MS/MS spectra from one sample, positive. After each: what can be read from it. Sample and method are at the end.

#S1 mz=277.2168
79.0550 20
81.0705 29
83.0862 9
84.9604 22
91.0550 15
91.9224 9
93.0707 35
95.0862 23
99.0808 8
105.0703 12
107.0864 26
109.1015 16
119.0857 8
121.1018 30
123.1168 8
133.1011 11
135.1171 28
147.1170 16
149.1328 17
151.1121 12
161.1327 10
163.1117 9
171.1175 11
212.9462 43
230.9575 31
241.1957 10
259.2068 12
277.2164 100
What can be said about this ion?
Ion formula C18H29O2+; adduct and structure open. Confidence 1.00. tR 406 s.
Peaks:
m/z 79.0550 C6H7+ (C12H22O2 lost)
m/z 81.0705 C6H9+ (C12H20O2 lost)
m/z 83.0862 C6H11+ (C12H18O2 lost)
m/z 91.0550 C7H7+ (C11H22O2 lost)
m/z 93.0707 C7H9+ (C11H20O2 lost)
m/z 95.0862 C7H11+ (C11H18O2 lost)
m/z 99.0808 C6H11O+ (C12H18O lost)
m/z 105.0703 C8H9+ (C10H20O2 lost)
m/z 107.0864 C8H11+ (C10H18O2 lost)
m/z 109.1015 C8H13+ (C10H16O2 lost)
m/z 119.0857 C9H11+ (C9H18O2 lost)
m/z 121.1018 C9H13+ (C9H16O2 lost)
m/z 123.1168 C9H15+ (C9H14O2 lost)
m/z 133.1011 C10H13+ (C8H16O2 lost)
m/z 135.1171 C10H15+ (C8H14O2 lost)
m/z 147.1170 C11H15+ (C7H14O2 lost)
m/z 149.1328 C11H17+ (C7H12O2 lost)
m/z 151.1121 C10H15O+ (C8H14O lost)
m/z 161.1327 C12H17+ (C6H12O2 lost)
m/z 163.1117 C11H15O+ (C7H14O lost)
m/z 241.1957 C18H25+ (2 H2O lost)
m/z 259.2068 C18H27O+ (H2O lost)
m/z 277.2164 C18H29O2+ precursor

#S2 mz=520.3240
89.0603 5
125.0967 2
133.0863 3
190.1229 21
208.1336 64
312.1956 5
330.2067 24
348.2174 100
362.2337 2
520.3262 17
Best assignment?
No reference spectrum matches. Formula candidates: C27H47NNaO7+, score 0.28. Low-mass fragments fit 89.0603 C4H9O2+. tR 404 s.

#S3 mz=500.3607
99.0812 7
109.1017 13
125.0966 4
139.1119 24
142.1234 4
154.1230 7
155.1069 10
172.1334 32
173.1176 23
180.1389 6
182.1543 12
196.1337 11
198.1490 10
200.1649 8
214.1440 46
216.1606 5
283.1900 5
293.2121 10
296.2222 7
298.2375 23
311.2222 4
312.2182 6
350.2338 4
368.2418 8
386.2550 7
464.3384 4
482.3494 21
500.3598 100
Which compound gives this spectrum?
Ion formula probably C27H50NO7+. Confidence 0.74. tR 401 s.
Peaks:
m/z 99.0812 C6H11O+
m/z 109.1017 C8H13+
m/z 125.0966 C8H13O+
m/z 139.1119 C9H15O+
m/z 142.1234 C8H16NO+
m/z 154.1230 C9H16NO+
m/z 155.1069 C9H15O2+
m/z 172.1334 C9H18NO2+
m/z 173.1176 C9H17O3+
m/z 180.1389 C11H18NO+
m/z 182.1543 C11H20NO+
m/z 196.1337 C11H18NO2+
m/z 198.1490 C11H20NO2+
m/z 200.1649 C11H22NO2+
m/z 214.1440 C11H20NO3+
m/z 216.1606 C11H22NO3+
m/z 293.2121 C18H29O3+
m/z 296.2222 C17H30NO3+
m/z 298.2375 C17H32NO3+
m/z 311.2222 C18H31O4+ (C9H19NO3 lost)
m/z 312.2182 C17H30NO4+ (C10H20O3 lost)
m/z 386.2550 C20H36NO6+ (C7H14O lost)
m/z 464.3384 C27H46NO5+ (2 H2O lost)
m/z 482.3494 C27H48NO6+ (H2O lost)
m/z 500.3598 C27H50NO7+ precursor

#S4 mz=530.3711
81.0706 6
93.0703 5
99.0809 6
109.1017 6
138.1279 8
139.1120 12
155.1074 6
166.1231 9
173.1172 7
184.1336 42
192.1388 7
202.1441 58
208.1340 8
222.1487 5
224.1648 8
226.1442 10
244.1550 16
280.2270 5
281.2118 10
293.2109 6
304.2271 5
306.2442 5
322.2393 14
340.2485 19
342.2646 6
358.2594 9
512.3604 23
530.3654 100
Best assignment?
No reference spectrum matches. Formula candidates: C28H52NO8+, score 0.65. The first would be C28H51NO8 as [M+H]+. Under C28H52NO8+: fragment formulas: 512.3604 C28H50NO7+, 358.2594 C19H36NO5+, 342.2646 C19H36NO4+, 340.2485 C19H34NO4+, 322.2393 C19H32NO3+, 306.2442 C19H32NO2+, 293.2109 C18H29O3+, 281.2118 C17H29O3+, 280.2270 C17H30NO2+, 244.1550 C12H22NO4+, 226.1442 C12H20NO3+, 224.1648 C13H22NO2+, 222.1487 C13H20NO2+, 208.1340 C12H18NO2+, 202.1441 C10H20NO3+, 192.1388 C12H18NO+, 184.1336 C10H18NO2+, 173.1172 C9H17O3+, 166.1231 C10H16NO+, 155.1074 C9H15O2+, 139.1120 C9H15O+, 138.1279 C9H16N+, 109.1017 C8H13+, 99.0809 C6H11O+, 93.0703 C7H9+, 81.0706 C6H9+. Neutral losses: H2O to 512.3604. tR 406 s.

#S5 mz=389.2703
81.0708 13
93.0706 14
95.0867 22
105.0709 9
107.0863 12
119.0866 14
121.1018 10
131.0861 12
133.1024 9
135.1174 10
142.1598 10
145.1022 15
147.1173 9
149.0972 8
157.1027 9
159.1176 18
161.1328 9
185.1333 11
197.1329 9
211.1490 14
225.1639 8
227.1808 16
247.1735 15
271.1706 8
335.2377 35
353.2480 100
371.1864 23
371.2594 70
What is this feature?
Likely CC(CCC(=O)O)C1CCC2C3C(O)C(O)C4CC(O)CCC4(C)C3CC(O)C12C or a close isomer (C24H40O6, [M+H-2H2O]+). Confidence 0.82. tR 404 s.
Peaks:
m/z 81.0708 C6H9+
m/z 93.0706 C7H9+
m/z 95.0867 C7H11+
m/z 105.0709 C8H9+
m/z 107.0863 C8H11+
m/z 119.0866 C9H11+
m/z 121.1018 C9H13+
m/z 131.0861 C10H11+
m/z 133.1024 C10H13+
m/z 135.1174 C10H15+
m/z 145.1022 C11H13+
m/z 147.1173 C11H15+
m/z 149.0972 C10H13O+
m/z 157.1027 C12H13+
m/z 159.1176 C12H15+
m/z 161.1328 C12H17+
m/z 185.1333 C14H17+
m/z 197.1329 C15H17+ (C9H20O4 lost)
m/z 211.1490 C16H19+ (C8H18O4 lost)
m/z 225.1639 C17H21+ (C7H16O4 lost)
m/z 227.1808 C17H23+ (C7H14O4 lost)
m/z 271.1706 C18H23O2+ (C6H14O2 lost)
m/z 335.2377 C24H31O+ (3 H2O lost)
m/z 353.2480 C24H33O2+ (2 H2O lost)
m/z 371.2594 C24H35O3+ (H2O lost)
Structure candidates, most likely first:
0.11 3beta,7alpha,12alpha-Trihydroxychol-5-en-24-oic Acid, CC(CCC(=O)O)C1CCC2C3C(O)C=C4CC(O)CCC4(C)C3CC(O)C12C as [M+H-H2O]+
0.05 CC(CCC(=O)O)C1CCC2C3C(O)C(O)C4CC(O)CCC4(C)C3CC(O)C12C as [M+H-2H2O]+
0.04 CC(CCC(=O)O)C1CCC2C3C(=O)C(O)C4CC(O)CCC4(C)C3CCC12C as [M+H-H2O]+
0.80 not listed

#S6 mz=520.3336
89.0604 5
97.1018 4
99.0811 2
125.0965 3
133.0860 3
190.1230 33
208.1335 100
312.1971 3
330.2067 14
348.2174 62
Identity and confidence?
Ion formula probably C22H50NO12+. This spectrum alone may not be enough to confirm it. Confidence 0.55. tR 404 s.
Peaks:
m/z 89.0604 C4H9O2+
m/z 190.1230 C12H16NO+
m/z 208.1335 C12H18NO2+

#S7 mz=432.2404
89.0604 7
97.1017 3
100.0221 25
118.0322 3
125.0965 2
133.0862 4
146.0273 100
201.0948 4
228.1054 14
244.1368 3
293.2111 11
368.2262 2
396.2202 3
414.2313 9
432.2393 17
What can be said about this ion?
C21H38NO6S+; most likely C21H37NO6S as [M+H]+. No structure assigned. This scan alone may not settle the call. Confidence 0.79. tR 403 s.
Peaks:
m/z 100.0221 C4H6NS+
m/z 146.0273 C5H8NO2S+
m/z 201.0948 C10H17O2S+
m/z 228.1054 C11H18NO2S+
m/z 293.2111 C18H29O3+ (C3H9NO3S lost)
m/z 414.2313 C21H36NO5S+ (H2O lost)
m/z 432.2393 C21H38NO6S+ precursor
Structure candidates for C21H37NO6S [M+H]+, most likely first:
0.09 CCCCCC(O)C(C=CC(=O)CCCCCCCC(=O)O)SCC(N)C(=O)O (in silico)
0.05 CCCCCC1OC1C(CC(=O)CCCCCCCC(=O)O)SCC(N)C(=O)O (in silico)
0.86 not listed

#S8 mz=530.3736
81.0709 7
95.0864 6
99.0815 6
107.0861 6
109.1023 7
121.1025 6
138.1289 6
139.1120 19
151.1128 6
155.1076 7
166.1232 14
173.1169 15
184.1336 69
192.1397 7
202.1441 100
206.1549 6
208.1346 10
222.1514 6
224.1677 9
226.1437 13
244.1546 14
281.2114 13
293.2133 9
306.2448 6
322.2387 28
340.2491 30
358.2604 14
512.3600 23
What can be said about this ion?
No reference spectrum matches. Formula: undetermined. Low-mass fragments fit 166.1232 C10H16NO+, 155.1076 C9H15O2+, 151.1128 C10H15O+, 138.1289 C9H16N+, 121.1025 C9H13+, 109.1023 C8H13+, 107.0861 C8H11+, 99.0815 C6H11O+, 95.0864 C7H11+, 81.0709 C6H9+. tR 406 s.

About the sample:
Sample origin: Mus musculus
Acquired on: Q Exactive
Sample metadata: method: C18 reverse phase, positive ESI, Q Exactive; material: feces; health: healthy; time: day 75; treatment: iron-enriched diet (0.6% Fe); extract: methanol-water (4:1)
Data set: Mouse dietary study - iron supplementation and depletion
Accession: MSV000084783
